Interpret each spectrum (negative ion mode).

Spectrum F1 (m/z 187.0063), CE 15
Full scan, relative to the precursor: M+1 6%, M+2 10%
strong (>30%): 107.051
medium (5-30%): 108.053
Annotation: C7H7O4S-; most likely C7H8O4S as [M-H]-. No structure assigned. Likely class: Organic sulfuric acids and derivatives. Confidence 0.97. Eluted at 5.5 min.
Peak formulas, by exact mass: 107.051 = C7H7O- (loss of SO3)

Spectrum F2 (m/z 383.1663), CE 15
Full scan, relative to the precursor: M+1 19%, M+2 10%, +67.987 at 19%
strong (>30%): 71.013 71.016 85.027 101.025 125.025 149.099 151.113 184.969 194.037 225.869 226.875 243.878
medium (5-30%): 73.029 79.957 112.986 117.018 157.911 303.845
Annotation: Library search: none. No formula scored well. Eluted at 5.5 min.

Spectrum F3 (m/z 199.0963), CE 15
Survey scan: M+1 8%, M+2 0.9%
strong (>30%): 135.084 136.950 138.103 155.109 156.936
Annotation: The ion is C10H15O4-. A better scan would help confirm this. Some main peaks are unassigned, so the spectrum may be mixed. Eluted at 5.5 min.

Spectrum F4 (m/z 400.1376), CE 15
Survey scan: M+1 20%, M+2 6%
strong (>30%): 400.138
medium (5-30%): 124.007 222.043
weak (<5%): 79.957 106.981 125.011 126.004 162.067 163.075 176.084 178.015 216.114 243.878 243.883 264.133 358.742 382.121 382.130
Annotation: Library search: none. Ranked ion formulas (unconfirmed): C13H26N3O9S-, score 0.20. Neutral losses: H2O to 382.130. Eluted at 5.6 min.

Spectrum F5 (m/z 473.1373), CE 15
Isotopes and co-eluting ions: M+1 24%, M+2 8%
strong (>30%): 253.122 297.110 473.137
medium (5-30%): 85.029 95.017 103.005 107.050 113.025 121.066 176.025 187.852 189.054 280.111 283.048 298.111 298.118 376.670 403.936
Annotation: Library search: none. Ranked ion formulas (unconfirmed): C23H25N2O7S-, score 0.09. Eluted at 5.6 min.

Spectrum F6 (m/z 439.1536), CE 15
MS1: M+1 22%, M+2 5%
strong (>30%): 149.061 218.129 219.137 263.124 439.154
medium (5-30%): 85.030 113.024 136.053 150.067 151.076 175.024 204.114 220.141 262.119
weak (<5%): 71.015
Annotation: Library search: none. No formula scored well. Neutral losses: C6H8O6 to 263.124. Eluted at 5.6 min.

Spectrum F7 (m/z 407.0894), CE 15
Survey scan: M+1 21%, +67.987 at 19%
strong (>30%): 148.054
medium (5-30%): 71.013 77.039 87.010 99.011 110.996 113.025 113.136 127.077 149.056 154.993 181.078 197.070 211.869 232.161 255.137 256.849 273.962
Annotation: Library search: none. No formula scored well. Eluted at 5.7 min.

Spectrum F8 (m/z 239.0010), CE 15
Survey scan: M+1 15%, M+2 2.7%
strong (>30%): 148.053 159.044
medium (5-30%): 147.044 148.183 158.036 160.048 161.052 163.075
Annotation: C10H7O5S-; most likely C10H8O5S as [M-H]-. No structure assigned. Some main peaks are unassigned, so the spectrum may be mixed. Eluted at 5.7 min.

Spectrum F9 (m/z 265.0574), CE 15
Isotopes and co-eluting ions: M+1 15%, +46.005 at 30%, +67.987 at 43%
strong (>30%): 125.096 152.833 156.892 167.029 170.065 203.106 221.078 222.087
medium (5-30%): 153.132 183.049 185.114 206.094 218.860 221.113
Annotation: Ion formula probably C13H10N2NaO3-. This ion alone may not settle the call. Some main peaks are unassigned, so the spectrum may be mixed. Eluted at 5.7 min.

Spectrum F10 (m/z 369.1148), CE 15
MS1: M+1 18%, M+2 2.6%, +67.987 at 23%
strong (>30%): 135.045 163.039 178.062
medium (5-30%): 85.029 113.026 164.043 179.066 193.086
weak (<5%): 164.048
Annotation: C17H21O9-; most likely C17H22O9 as [M-H]-. No structure assigned. Confidence 0.74. Eluted at 5.8 min.
Peak formulas, by exact mass: 85.029 = C4H5O2-; 135.045 = C8H7O2-; 163.039 = C9H7O3-; 193.086 = C11H13O3-
Chance of each structure for C17H22O9 [M-H]-: C=CCc1cc(OC)c(OC2OC(C(=O)O)C(O)C(O)C2O)c(OC)c1 (in silico) 10%; none of these 90%

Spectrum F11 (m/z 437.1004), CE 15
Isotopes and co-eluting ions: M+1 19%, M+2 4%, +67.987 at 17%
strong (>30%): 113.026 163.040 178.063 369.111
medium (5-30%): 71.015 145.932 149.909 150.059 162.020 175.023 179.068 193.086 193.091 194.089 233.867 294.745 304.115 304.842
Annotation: Ion formula probably C21H22ClO8-. Confidence 0.54. Eluted at 5.8 min.
Peak formulas, by exact mass: 71.015 = C3H3O2-; 113.026 = C5H5O3-; 163.040 = C9H7O3-; 193.086 = C11H13O3-

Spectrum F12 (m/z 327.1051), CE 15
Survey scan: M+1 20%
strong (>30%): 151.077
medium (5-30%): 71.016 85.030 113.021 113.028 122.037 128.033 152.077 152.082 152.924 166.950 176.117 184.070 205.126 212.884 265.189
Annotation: C15H19O8-; most likely C15H20O8 as [M-H]-. No structure assigned. A better scan would help confirm this. Confidence 0.77. Eluted at 5.8 min.
Peak formulas, by exact mass: 85.030 = C4H5O2-; 151.077 = C9H11O2-

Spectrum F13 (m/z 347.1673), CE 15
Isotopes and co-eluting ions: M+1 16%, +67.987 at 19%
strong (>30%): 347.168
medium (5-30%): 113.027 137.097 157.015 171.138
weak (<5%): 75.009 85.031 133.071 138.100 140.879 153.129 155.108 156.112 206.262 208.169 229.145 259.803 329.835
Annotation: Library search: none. No formula scored well. Eluted at 5.8 min.

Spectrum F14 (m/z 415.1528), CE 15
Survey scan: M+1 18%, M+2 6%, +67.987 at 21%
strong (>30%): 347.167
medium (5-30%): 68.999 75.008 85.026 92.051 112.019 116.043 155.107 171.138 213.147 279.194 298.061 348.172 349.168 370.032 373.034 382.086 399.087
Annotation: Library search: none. No formula scored well. Eluted at 5.8 min.

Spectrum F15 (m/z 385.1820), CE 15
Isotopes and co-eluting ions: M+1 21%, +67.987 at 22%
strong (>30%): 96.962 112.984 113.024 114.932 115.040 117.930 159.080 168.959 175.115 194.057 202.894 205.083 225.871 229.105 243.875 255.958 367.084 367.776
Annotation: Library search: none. No formula scored well. Eluted at 5.9 min.

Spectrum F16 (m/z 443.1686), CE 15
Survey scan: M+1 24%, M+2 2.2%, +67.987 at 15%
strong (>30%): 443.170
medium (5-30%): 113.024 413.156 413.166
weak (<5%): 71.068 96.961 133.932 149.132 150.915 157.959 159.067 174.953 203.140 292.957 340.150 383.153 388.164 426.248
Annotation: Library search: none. No formula scored well. Neutral losses: CH2O to 413.156. Eluted at 6.0 min.

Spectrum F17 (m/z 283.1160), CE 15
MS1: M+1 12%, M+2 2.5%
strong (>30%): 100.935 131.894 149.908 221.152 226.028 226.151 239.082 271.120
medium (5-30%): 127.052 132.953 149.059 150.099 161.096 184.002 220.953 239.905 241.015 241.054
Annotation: Ion formula probably C14H19O6-. A better scan would help confirm this. Some main peaks are unassigned, so the spectrum may be mixed. Eluted at 6.0 min.

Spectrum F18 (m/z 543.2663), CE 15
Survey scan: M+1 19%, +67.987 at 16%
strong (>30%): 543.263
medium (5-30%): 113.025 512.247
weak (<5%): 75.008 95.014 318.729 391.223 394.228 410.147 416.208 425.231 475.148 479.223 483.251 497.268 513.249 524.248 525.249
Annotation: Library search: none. No formula scored well. Eluted at 6.0 min.

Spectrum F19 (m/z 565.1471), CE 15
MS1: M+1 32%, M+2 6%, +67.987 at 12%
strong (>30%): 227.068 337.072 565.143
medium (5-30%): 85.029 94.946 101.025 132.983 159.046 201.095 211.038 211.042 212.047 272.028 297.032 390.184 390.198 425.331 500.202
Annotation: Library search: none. No formula scored well. Eluted at 6.1 min.

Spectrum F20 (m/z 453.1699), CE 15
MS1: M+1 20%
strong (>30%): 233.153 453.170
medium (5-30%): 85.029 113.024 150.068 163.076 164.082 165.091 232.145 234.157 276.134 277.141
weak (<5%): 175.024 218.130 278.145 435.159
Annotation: Reads as metal adduct ion. Confidence 0.52. Eluted at 6.1 min.

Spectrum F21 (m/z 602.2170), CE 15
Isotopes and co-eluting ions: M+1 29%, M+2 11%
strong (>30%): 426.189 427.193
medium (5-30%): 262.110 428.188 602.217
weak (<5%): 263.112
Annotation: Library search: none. Ranked ion formulas (unconfirmed): C37H32NO7-, score 0.50. The first would be C37H33NO7 as [M-H]-. If C37H32NO7-: fragments: 428.188 C27H26NO4-, 262.110 C14H16NO4-. Neutral losses: C6H8O6 to 426.189. Eluted at 6.1 min.

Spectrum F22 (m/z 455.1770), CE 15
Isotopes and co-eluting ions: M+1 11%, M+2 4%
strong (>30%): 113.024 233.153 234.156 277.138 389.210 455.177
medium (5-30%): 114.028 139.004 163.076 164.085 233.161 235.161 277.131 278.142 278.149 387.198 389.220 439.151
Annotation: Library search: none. No formula scored well. Eluted at 6.1 min.

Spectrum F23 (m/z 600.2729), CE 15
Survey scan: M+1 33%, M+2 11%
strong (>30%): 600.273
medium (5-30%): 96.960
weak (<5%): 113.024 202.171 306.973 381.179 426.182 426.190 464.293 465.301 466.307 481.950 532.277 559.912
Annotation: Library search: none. Ranked ion formulas (unconfirmed): C25H48NO11P2-, score 0.16. Eluted at 6.2 min.

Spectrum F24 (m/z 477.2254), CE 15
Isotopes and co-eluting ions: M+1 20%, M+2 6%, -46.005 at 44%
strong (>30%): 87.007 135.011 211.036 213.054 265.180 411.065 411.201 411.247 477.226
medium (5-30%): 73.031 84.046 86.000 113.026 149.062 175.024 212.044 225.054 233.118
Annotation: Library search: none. No formula scored well. Eluted at 6.2 min.

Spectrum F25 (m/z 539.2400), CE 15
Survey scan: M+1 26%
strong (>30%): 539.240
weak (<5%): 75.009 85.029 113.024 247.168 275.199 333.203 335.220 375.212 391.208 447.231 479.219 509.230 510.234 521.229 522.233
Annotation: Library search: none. Ranked ion formulas (unconfirmed): C29H35N2O8-, score 0.42. Neutral losses: H2O to 521.229, CH2O to 509.230, C2H4O2 to 479.219. Eluted at 6.2 min.

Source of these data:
Mass spectrometer: Waters SYNAPT G2-S
